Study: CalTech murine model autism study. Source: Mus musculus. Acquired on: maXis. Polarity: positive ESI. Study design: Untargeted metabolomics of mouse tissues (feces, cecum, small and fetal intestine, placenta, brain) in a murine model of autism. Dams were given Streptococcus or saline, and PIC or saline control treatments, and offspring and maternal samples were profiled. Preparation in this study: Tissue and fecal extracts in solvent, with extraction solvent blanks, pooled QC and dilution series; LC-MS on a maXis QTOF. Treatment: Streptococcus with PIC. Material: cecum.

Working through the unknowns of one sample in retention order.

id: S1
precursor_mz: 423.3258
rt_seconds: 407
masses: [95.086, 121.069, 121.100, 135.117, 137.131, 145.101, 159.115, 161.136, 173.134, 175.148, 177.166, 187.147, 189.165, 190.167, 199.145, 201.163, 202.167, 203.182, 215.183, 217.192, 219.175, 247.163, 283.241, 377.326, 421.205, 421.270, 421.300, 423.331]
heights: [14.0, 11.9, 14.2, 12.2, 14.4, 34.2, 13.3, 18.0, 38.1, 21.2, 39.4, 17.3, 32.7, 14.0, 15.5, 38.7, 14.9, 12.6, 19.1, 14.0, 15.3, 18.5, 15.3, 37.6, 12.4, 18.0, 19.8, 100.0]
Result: Low-mass fragments fit 145.101 C11H13+, 135.117 C10H15+, 95.086 C7H11+.

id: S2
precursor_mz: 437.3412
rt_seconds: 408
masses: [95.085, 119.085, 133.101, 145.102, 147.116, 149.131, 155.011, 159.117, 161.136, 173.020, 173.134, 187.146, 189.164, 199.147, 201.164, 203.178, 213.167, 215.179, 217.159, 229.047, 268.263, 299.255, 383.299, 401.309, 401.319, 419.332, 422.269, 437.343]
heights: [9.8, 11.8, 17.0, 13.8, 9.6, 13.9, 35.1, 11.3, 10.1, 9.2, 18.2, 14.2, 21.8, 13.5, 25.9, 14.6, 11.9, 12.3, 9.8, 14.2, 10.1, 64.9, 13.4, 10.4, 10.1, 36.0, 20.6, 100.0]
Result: The ion is C30H45O2+.

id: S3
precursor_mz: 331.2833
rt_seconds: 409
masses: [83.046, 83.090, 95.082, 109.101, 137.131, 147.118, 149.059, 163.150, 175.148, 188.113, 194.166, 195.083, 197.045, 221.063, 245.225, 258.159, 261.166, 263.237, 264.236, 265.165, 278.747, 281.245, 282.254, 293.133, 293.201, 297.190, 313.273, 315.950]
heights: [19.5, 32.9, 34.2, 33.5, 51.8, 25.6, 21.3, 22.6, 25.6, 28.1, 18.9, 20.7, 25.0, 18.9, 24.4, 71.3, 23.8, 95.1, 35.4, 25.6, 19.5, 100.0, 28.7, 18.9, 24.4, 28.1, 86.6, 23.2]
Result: The ion is C19H39O4+. Some main peaks are unassigned, so the spectrum may be mixed.

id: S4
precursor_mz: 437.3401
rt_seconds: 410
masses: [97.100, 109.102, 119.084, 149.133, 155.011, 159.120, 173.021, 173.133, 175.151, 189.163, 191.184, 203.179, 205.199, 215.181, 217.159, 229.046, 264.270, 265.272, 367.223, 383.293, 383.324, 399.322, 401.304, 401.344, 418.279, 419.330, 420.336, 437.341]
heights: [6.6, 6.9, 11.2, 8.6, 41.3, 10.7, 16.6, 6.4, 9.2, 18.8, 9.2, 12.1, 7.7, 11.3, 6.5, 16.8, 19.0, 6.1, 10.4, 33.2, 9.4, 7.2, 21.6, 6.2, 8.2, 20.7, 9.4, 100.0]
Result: Ion formula probably C30H45O2+. A better scan would help confirm this.

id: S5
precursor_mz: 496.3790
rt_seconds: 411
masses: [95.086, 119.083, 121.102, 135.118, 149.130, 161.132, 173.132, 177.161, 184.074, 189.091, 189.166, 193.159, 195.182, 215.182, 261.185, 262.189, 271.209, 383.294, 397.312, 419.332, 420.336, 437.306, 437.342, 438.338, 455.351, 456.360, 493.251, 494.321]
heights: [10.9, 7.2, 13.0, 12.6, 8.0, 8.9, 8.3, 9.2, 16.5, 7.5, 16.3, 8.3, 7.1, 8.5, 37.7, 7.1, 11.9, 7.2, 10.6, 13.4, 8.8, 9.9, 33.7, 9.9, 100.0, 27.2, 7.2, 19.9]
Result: Ion formula probably C32H50NO3+. This ion alone may not settle the call. (p = 0.75).
Fragment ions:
- 95.086 C7H11+
- 121.102 C9H13+
- 161.132 C12H17+
- 173.132 C13H17+
- 189.091 C12H13O2+
- 193.159 C13H21O+
- 261.185 C17H25O2+
- 383.294 C26H39O2+
- 397.312 C27H41O2+
- 419.332 C30H43O+
- 437.306 C29H41O3+
- 437.342 C30H45O2+
- 438.338 C29H44NO2+
- 455.351 C30H47O3+

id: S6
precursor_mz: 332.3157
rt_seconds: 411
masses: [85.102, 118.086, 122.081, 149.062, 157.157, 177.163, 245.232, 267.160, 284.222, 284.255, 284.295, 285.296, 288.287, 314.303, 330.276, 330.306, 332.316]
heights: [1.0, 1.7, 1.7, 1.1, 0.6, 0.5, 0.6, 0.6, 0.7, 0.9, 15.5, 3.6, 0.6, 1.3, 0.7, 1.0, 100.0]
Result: Ion formula probably C19H42NO3+. A better scan would help confirm this. (p = 0.90).
Fragment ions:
- 85.102 C6H13+
- 118.086 C5H12NO2+
- 122.081 C4H12NO3+
- 284.295 C18H38NO+
- 332.316 precursor

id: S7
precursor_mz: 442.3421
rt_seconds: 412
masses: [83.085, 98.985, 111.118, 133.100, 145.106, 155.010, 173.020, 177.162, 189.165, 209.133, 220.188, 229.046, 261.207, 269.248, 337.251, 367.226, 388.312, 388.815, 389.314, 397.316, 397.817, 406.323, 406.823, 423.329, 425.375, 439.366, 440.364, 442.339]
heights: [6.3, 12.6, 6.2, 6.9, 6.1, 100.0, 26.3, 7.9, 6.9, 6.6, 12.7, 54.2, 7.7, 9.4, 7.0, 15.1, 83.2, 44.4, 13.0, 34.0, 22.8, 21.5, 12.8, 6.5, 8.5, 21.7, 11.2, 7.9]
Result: Mass differences fit 2 H2O to 406.323, 3 H2O to 388.312. Low-mass fragments fit 83.085 C6H11+.

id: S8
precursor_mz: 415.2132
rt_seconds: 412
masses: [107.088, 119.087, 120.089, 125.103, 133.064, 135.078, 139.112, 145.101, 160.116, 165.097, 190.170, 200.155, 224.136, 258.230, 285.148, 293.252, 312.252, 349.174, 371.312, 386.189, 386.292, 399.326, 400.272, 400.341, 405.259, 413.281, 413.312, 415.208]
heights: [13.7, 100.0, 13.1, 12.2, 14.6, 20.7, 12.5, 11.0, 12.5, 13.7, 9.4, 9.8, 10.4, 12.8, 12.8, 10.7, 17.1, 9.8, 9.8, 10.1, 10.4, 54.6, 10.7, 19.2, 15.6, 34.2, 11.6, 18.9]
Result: The ion is C24H31O6+. A better scan would help confirm this. Some main peaks are unassigned, so the spectrum may be mixed.

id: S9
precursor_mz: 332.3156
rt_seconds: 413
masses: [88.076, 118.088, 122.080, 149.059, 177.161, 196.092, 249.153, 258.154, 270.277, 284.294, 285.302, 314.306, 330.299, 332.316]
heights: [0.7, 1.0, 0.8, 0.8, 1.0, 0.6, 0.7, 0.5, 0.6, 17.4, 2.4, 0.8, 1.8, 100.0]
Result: Likely formula C19H41NO3 ([M+H]+, ion C19H42NO3+). (p = 0.78).
Candidates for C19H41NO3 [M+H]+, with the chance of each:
- CCCCCCCCCCCCCCC[N+]([O-])(CCO)CCO (in silico): 0.20
- none of these: 0.80
Fragment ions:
- 118.088 C5H12NO2+
- 284.294 C18H38NO+
- 314.306 C19H40NO2+
- 332.316 precursor

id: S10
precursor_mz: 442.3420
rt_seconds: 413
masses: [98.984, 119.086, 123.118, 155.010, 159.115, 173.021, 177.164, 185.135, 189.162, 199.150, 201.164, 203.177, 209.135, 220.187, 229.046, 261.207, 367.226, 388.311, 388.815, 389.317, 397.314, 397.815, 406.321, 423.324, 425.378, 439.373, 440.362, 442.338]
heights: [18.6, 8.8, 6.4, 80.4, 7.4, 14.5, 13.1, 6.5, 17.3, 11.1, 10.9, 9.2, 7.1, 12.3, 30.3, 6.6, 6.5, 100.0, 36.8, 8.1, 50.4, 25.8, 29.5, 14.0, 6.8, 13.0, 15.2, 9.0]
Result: Mass differences fit 2 H2O to 406.321, 3 H2O to 388.311. Low-mass fragments fit 123.118 C9H15+, 119.086 C9H11+.

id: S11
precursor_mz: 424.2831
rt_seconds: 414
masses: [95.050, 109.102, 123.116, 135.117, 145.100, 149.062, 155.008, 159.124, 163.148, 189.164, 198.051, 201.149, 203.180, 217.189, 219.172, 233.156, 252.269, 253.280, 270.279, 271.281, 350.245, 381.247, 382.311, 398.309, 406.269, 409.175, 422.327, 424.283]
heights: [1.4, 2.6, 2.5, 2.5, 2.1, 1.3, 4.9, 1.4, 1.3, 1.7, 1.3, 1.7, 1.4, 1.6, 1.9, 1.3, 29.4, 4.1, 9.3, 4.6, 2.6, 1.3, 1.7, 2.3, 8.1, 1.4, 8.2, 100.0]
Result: Ion formula probably C20H43NO6P+. (p = 0.75).
Fragment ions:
- 95.050 C6H7O+
- 109.102 C8H13+
- 123.116 C9H15+
- 135.117 C10H15+
- 163.148 C12H19+
- 189.164 C14H21+
- 198.051 C5H13NO5P+
- 201.149 C11H21O3+
- 203.180 C15H23+
- 252.269 C17H34N+
- 270.279 C17H36NO+
- 350.245 C17H37NO4P+
- 406.269 C20H41NO5P+
- 424.283 precursor

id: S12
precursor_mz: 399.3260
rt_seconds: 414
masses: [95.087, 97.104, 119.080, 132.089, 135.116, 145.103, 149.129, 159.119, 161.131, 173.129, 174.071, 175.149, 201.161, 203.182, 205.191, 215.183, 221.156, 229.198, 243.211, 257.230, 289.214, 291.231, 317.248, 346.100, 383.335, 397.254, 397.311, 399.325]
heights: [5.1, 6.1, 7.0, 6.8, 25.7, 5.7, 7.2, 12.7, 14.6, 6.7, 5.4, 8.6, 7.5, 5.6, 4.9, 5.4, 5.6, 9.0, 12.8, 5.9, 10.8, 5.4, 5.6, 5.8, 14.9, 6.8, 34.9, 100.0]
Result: The ion is C27H43O2+.

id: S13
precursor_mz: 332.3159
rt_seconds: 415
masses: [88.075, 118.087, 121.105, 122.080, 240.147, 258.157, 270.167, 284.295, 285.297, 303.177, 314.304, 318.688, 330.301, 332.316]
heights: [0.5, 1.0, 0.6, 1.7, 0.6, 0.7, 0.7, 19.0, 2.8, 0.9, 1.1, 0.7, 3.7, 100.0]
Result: Likely formula C19H41NO3 ([M+H]+, ion C19H42NO3+). (p = 0.78).
Candidates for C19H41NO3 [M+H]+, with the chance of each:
- CCCCCCCCCCCCCCC[N+]([O-])(CCO)CCO (in silico): 0.20
- none of these: 0.80
Fragment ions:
- 118.087 C5H12NO2+
- 122.080 C4H12NO3+
- 284.295 C18H38NO+
- 314.304 C19H40NO2+
- 332.316 precursor

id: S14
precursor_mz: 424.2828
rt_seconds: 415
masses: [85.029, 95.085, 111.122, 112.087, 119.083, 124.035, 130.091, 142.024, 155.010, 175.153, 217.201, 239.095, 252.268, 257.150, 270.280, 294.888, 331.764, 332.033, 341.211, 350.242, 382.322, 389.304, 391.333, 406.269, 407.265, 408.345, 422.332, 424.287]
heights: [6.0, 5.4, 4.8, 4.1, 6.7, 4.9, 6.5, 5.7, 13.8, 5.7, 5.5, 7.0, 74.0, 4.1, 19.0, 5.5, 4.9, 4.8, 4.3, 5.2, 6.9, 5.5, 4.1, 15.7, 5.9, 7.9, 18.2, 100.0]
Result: Low-mass fragments fit 95.085 C7H11+, 85.029 C4H5O2+.

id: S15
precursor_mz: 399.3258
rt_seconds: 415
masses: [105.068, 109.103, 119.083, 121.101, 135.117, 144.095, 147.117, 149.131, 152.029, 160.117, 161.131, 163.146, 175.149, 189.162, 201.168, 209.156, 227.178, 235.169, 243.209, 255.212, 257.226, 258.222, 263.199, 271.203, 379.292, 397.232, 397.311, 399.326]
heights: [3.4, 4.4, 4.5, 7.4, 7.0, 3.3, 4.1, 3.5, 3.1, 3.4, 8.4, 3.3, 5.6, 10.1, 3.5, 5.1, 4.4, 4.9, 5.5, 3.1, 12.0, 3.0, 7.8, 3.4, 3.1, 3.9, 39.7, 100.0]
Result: Ion formula probably C27H43O2+.

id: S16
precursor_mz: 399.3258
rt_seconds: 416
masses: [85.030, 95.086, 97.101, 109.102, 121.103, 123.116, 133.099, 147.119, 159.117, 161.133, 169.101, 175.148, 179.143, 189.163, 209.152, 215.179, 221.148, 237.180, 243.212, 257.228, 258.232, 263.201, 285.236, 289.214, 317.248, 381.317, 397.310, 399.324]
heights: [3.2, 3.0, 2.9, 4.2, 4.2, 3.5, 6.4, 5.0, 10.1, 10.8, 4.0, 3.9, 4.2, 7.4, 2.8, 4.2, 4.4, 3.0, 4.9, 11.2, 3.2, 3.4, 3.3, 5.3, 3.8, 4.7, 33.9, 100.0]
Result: The ion is C27H43O2+. Likely class: Steroids and steroid derivatives. (p = 0.97).
Fragment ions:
- 95.086 C7H11+
- 97.101 C7H13+
- 109.102 C8H13+
- 123.116 C9H15+
- 159.117 C12H15+
- 161.133 C12H17+
- 169.101 C13H13+
- 175.148 C13H19+
- 179.143 C12H19O+
- 189.163 C14H21+
- 209.152 C13H21O2+
- 215.179 C16H23+
- 243.212 C18H27+
- 257.228 C19H29+
- 263.201 C17H27O2+
- 317.248 C21H33O2+
- 381.317 C27H41O+
- 399.324 precursor

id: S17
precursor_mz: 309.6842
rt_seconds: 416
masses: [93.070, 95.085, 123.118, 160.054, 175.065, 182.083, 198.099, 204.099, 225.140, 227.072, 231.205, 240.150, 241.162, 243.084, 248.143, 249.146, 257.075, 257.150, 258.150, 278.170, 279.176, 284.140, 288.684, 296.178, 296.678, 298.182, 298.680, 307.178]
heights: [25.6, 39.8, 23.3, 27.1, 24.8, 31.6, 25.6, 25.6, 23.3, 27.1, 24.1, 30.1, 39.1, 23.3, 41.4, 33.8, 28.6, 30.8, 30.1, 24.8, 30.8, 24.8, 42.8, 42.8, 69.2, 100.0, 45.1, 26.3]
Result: Low-mass fragments fit 93.070 C7H9+.

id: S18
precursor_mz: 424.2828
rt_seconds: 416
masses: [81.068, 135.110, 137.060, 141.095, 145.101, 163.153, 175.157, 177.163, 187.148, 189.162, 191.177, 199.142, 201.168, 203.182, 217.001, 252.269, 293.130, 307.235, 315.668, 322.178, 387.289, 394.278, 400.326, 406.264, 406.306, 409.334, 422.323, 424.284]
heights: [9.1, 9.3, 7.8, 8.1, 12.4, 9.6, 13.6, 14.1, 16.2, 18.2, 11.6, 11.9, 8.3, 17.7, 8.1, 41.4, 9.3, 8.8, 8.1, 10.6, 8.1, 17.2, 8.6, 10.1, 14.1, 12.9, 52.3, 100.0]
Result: Ion formula probably C20H43NO6P+. A better scan would help confirm this.

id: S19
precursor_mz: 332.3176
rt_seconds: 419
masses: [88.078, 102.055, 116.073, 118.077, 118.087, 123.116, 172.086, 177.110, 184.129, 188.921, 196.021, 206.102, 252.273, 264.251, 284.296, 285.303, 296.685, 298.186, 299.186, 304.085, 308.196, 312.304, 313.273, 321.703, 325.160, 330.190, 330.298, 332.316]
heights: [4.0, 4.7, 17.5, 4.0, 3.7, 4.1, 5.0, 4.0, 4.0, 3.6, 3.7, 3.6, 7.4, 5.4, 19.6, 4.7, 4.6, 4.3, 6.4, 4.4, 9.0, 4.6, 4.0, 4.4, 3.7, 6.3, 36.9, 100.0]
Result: Ion formula probably C19H42NO3+. A better scan would help confirm this.
